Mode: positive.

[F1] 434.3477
[434.348 0.46 "C23H48NO6+ (precursor)", 417.197 0.05, 357.172 0.05, 297.149 0.04, 289.293 0.13, 288.290 1.00 "C17H38NO2+ (C6H10O4 lost)", 270.279 0.10 "C17H36NO+ (C6H12O5 lost)", 121.102 0.04, 119.086 0.05 "C9H11+", 109.102 0.05 "C8H13+", 109.065 0.05 "C7H9O+", 108.081 0.12 "C7H10N+", 107.086 0.06 "C8H11+", 95.086 0.04 "C7H11+", 93.071 0.04 "C7H9+", 87.045 0.08 "C4H7O2+", 85.029 0.07 "C4H5O2+", 83.050 0.05 "C5H7O+", 81.071 0.05 "C6H9+", 75.045 0.19 "C3H7O2+", 73.029 0.05 "C3H5O2+", 71.049 0.06 "C4H7O+"]
Result: Ion formula C23H48NO6+; adduct and structure open. This scan alone may not settle the call. It comes off at 472 s.

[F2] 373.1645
[357.171 0.30, 329.175 0.22 "C20H25O4+ (CO2 lost)", 315.160 0.32 "C19H23O4+ (C2H2O2 lost)", 297.149 0.37 "C19H21O3+ (C2H4O3 lost)", 283.134 0.21 "C18H19O3+ (C3H6O3 lost)", 269.153 0.23, 269.119 0.20, 255.138 0.22 "C17H19O2+ (C4H6O4 lost)", 255.102 0.23 "C16H15O3+ (C5H10O3 lost)", 241.122 0.23 "C16H17O2+ (C5H8O4 lost)", 227.106 0.21, 187.134 0.21 "C10H19O3+ (C11H6O3 lost)", 171.117 0.19 "C13H15+", 157.101 0.20 "C12H13+", 135.081 0.19 "C9H11O+", 133.101 0.20, 119.086 0.24 "C9H11+", 109.102 0.21 "C8H13+", 109.065 0.20 "C7H9O+", 107.086 0.19 "C8H11+", 93.071 0.23 "C7H9+", 60.045 1.00]
Result: Ion formula C21H25O6+; adduct and structure open. This scan alone may not settle the call. It comes off at 473 s.

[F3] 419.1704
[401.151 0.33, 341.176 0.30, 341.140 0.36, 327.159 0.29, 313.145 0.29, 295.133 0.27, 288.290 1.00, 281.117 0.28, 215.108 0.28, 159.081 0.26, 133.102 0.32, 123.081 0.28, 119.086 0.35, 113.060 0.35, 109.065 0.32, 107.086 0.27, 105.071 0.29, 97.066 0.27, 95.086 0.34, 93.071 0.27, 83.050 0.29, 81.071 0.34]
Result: Low-mass fragments fit 119.086 C9H11+, 113.060 C6H9O2+, 109.065 C7H9O+, 107.086 C8H11+, 97.066 C6H9O+, 95.086 C7H11+, 93.071 C7H9+, 81.071 C6H9+. It comes off at 473 s.

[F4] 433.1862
[433.188 0.45 "C23H29O8+ (precursor)", 415.174 0.19, 401.162 0.18 "C22H25O7+ (CH4O lost)", 373.164 0.21 "C21H25O6+ (C2H4O2 lost)", 355.154 0.23 "C21H23O5+ (C2H6O3 lost)", 288.290 1.00, 253.123 0.23 "C17H17O2+ (C6H12O6 lost)", 173.096 0.22 "C12H13O+", 161.096 0.18 "C11H13O+", 147.081 0.19 "C10H11O+", 135.080 0.21 "C9H11O+", 123.081 0.19, 119.086 0.31 "C9H11+", 109.102 0.20 "C8H13+", 109.065 0.20 "C7H9O+", 108.081 0.22, 107.086 0.23 "C8H11+", 95.086 0.19 "C7H11+", 95.050 0.19 "C6H7O+", 93.071 0.21 "C7H9+", 83.050 0.27 "C5H7O+", 81.071 0.25 "C6H9+"]
Result: Likely formula C23H28O8 ([M+H]+, ion C23H29O8+). It comes off at 474 s.

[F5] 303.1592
[303.161 1.00 "C18H23O4+ (precursor)", 285.149 0.43 "C18H21O3+ (H2O lost)", 257.154 0.44 "C17H21O2+ (CH2O2 lost)", 243.138 0.49, 243.101 0.41, 229.123 0.24 "C15H17O2+ (C3H6O2 lost)", 225.128 0.22 "C16H17O+ (C2H6O3 lost)", 215.143 0.22 "C15H19O+ (C3H4O3 lost)", 215.107 0.35 "C14H15O2+ (C4H8O2 lost)", 197.133 0.26 "C15H17+ (C3H6O4 lost)", 197.096 0.27 "C14H13O+ (C4H10O3 lost)", 187.111 0.23 "C13H15O+ (C5H8O3 lost)", 183.117 0.25 "C14H15+ (C4H8O4 lost)", 173.096 0.25 "C12H13O+ (C6H10O3 lost)", 171.117 0.29 "C13H15+ (C5H8O4 lost)", 169.101 0.21 "C13H13+ (C5H10O4 lost)", 159.117 0.26 "C12H15+ (C6H8O4 lost)", 157.101 0.27 "C12H13+ (C6H10O4 lost)", 123.081 0.22, 119.086 0.25 "C9H11+ (C9H12O4 lost)", 105.070 0.22 "C8H9+ (C10H14O4 lost)", 95.086 0.21 "C7H11+"]
Result: Ion formula C18H23O4+; adduct and structure open. It comes off at 475 s.

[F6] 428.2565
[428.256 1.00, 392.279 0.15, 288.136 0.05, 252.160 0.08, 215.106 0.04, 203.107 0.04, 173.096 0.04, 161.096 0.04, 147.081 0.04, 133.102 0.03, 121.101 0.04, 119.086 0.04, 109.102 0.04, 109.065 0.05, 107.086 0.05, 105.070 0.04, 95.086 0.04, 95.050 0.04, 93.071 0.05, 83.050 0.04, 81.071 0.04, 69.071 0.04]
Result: Low-mass fragments fit 119.086 C9H11+, 109.102 C8H13+, 109.065 C7H9O+, 107.086 C8H11+, 105.070 C8H9+, 95.086 C7H11+, 95.050 C6H7O+, 93.071 C7H9+, 83.050 C5H7O+, 81.071 C6H9+. It comes off at 477 s.

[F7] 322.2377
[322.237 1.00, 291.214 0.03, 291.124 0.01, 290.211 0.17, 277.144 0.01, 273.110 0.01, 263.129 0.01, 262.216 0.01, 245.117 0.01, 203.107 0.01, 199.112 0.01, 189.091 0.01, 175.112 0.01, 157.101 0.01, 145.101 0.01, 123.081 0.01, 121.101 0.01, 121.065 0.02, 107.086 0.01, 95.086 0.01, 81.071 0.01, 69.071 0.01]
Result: Ion formula C19H32NO3+; adduct and structure open. It comes off at 480 s.

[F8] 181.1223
[181.122 0.82 "C11H17O2+ (precursor)", 163.112 1.00 "C11H15O+ (H2O lost)", 163.075 0.10, 145.101 0.30 "C11H13+ (2 H2O lost)", 139.075 0.17 "C8H11O2+ (C3H6 lost)", 135.117 0.42 "C10H15+ (CH2O2 lost)", 135.081 0.17 "C9H11O+ (C2H6O lost)", 125.060 0.10 "C7H9O2+ (C4H8 lost)", 123.081 0.31, 121.101 0.89, 121.065 0.31 "C8H9O+ (C3H8O lost)", 119.086 0.14 "C9H11+ (C2H6O2 lost)", 109.065 0.47 "C7H9O+ (C4H8O lost)", 107.086 0.58 "C8H11+ (C3H6O2 lost)", 105.070 0.17 "C8H9+ (C3H8O2 lost)", 97.065 0.11 "C6H9O+ (C5H8O lost)", 95.086 0.14 "C7H11+ (C4H6O2 lost)", 93.070 0.39 "C7H9+ (C4H8O2 lost)", 81.071 0.17 "C6H9+ (C5H8O2 lost)", 79.055 0.33 "C6H7+ (C5H10O2 lost)", 67.055 0.10 "C5H7+ (C6H10O2 lost)", 57.034 0.67 "C3H5O+ (C8H12O lost)"]
Result: Likely Dihydroactinidiolide, CC1(C)CCCC2(C)OC(=O)C=C12 or a close isomer (C11H16O2, [M+H]+). Class: Benzofurans. It comes off at 481 s.
Possible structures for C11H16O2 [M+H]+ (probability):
  Dihydroactinidiolide, CC1(C)CCCC2(C)OC(=O)C=C12: 39%
  something else: 61%

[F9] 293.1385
[293.139 1.00 "C16H21O5+ (precursor)", 275.164 0.29, 275.129 0.35 "C16H19O4+ (H2O lost)", 261.112 0.34, 247.132 0.35, 233.116 0.72, 219.101 0.32 "C13H15O3+ (C3H6O2 lost)", 215.106 0.45 "C14H15O2+ (C2H6O3 lost)", 205.122 0.40 "C13H17O2+ (C3H4O3 lost)", 201.091 0.33 "C13H13O2+ (C3H8O3 lost)", 191.107 0.32 "C12H15O2+ (C4H6O3 lost)", 187.112 0.51 "C13H15O+ (C3H6O4 lost)", 173.096 0.53 "C12H13O+ (C4H8O4 lost)", 159.117 0.35 "C12H15+ (C4H6O5 lost)", 159.081 0.39 "C11H11O+ (C5H10O4 lost)", 145.101 0.40 "C11H13+ (C5H8O5 lost)", 126.022 0.30, 123.081 0.36, 121.101 0.31, 119.086 0.35 "C9H11+ (C7H10O5 lost)", 107.086 0.35 "C8H11+ (C8H10O5 lost)", 95.086 0.30 "C7H11+ (C9H10O5 lost)"]
Result: Ion formula C16H21O5+; adduct and structure open. It comes off at 481 s.

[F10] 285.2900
[285.290 0.51 "C17H37N2O+ (precursor)", 267.159 0.07, 249.148 0.16, 241.236 0.10, 240.232 1.00 "C15H30NO+ (C2H7N lost)", 225.130 0.04, 207.137 0.07, 165.091 0.04, 101.060 0.10, 95.086 0.04 "C7H11+ (C10H26N2O lost)", 57.071 0.09 "C4H9+"]
Result: Likely N-[3-(Dimethylamino)propyl]dodecanamide, CCCCCCCCCCCC(=O)NCCCN(C)C or a close isomer (C17H36N2O, [M+H]+). It comes off at 483 s.
Possible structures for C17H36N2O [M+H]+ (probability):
  N-[3-(Dimethylamino)propyl]dodecanamide, CCCCCCCCCCCC(=O)NCCCN(C)C: 22%
  something else: 78%

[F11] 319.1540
[319.155 1.00 "C18H23O5+ (precursor)", 301.181 0.31, 301.145 0.40 "C18H21O4+ (H2O lost)", 287.129 0.25 "C17H19O4+ (CH4O lost)", 273.150 0.51 "C17H21O3+ (CH2O2 lost)", 259.133 0.56 "C16H19O3+ (C2H4O2 lost)", 259.095 0.24, 255.138 0.32 "C17H19O2+ (CH2O2 + H2O lost)", 241.123 0.43 "C16H17O2+ (C2H6O3 lost)", 231.138 0.35, 227.107 0.28 "C15H15O2+ (C3H8O3 lost)", 217.122 0.29, 213.128 0.45 "C15H17O+ (C3H6O4 lost)", 199.112 0.35 "C14H15O+ (C4H8O4 lost)", 185.132 0.32 "C14H17+ (C4H6O5 lost)", 185.097 0.27 "C13H13O+ (C5H10O4 lost)", 171.117 0.40 "C13H15+ (C5H8O5 lost)", 157.101 0.36 "C12H13+ (C6H10O5 lost)", 145.101 0.25 "C11H13+ (C7H10O5 lost)", 119.086 0.28 "C9H11+", 107.086 0.25 "C8H11+", 91.055 0.33 "C7H7+"]
Result: Ion formula C18H23O5+; adduct and structure open. This scan alone may not settle the call. It comes off at 484 s.

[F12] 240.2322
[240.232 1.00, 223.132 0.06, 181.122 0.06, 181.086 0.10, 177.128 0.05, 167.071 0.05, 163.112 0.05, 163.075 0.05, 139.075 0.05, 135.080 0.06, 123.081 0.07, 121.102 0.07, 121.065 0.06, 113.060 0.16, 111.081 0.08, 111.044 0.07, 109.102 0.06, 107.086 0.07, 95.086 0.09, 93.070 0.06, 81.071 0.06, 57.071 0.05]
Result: Ion formula C15H30NO+; adduct and structure open. May be an in-source fragment. It comes off at 484 s.

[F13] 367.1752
[317.138 0.17 "C18H21O5+ (CH6O2 lost)", 294.133 0.27, 289.144 0.26 "C17H21O4+ (C2H6O3 lost)", 275.128 0.17 "C16H19O4+ (C3H8O3 lost)", 271.133 0.17 "C17H19O3+ (C2H8O4 lost)", 262.107 1.00, 247.132 0.22, 229.122 0.26, 229.086 0.19, 215.106 0.23 "C14H15O2+ (C5H12O5 lost)", 201.127 0.16 "C14H17O+ (C5H10O6 lost)", 201.091 0.20 "C13H13O2+ (C6H14O5 lost)", 187.113 0.19 "C13H15O+ (C6H12O6 lost)", 173.096 0.21 "C12H13O+ (C7H14O6 lost)", 159.117 0.18 "C12H15+", 157.101 0.17 "C12H13+", 133.101 0.18, 123.081 0.21, 119.086 0.19 "C9H11+", 109.065 0.20 "C7H9O+", 107.086 0.19 "C8H11+", 83.050 0.17 "C5H7O+"]
Result: Likely formula C19H26O7 ([M+H]+, ion C19H27O7+). It comes off at 486 s.

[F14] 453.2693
[422.246 0.61, 229.122 0.19 "C15H17O2+", 185.081 0.21 "C9H13O4+", 167.070 0.80 "C9H11O3+", 143.070 0.61 "C7H11O3+", 139.075 0.33 "C8H11O2+", 119.086 0.22 "C9H11+", 115.076 0.24 "C6H11O2+", 113.060 0.32 "C6H9O2+", 109.065 0.22 "C7H9O+", 109.029 0.22 "C6H5O2+", 101.060 0.79 "C5H9O2+", 99.045 0.21 "C5H7O2+", 97.065 0.22 "C6H9O+", 95.050 0.21 "C6H7O+", 87.045 0.28 "C4H7O2+", 85.029 0.24 "C4H5O2+", 83.050 0.31 "C5H7O+", 81.034 0.53 "C5H5O+", 69.034 0.21 "C4H5O+", 59.050 1.00 "C3H7O+", 57.034 0.23 "C3H5O+"]
Result: Likely formula C21H40O10 ([M+H]+, ion C21H41O10+). This scan alone may not settle the call. It comes off at 486 s.

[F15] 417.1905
[385.167 0.24 "C22H25O6+ (CH4O lost)", 311.164 0.22 "C20H23O3+ (C3H6O4 lost)", 288.290 0.26, 226.217 0.62, 173.096 0.22, 137.096 0.19 "C9H13O+", 133.101 0.25, 123.081 0.23, 121.102 0.22, 121.065 0.20 "C8H9O+", 119.086 0.21 "C9H11+", 111.045 0.23 "C6H7O2+", 109.065 0.22 "C7H9O+", 107.086 0.25 "C8H11+", 99.045 0.22 "C5H7O2+", 97.065 0.20 "C6H9O+", 95.086 0.22 "C7H11+", 95.050 0.25 "C6H7O+", 93.071 0.25 "C7H9+", 83.050 0.29 "C5H7O+", 81.071 0.22 "C6H9+", 59.050 1.00 "C3H7O+"]
Result: Likely formula C23H28O7 ([M+H]+, ion C23H29O7+). It comes off at 486 s.

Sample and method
Listed for the study as a whole: Synechococcus, environmental samples
Mass spectrometer: Q Exactive
Sample: method: Pos mode, MS2
Project: Dissolved organic matter and algal extract Interlab Study 2021
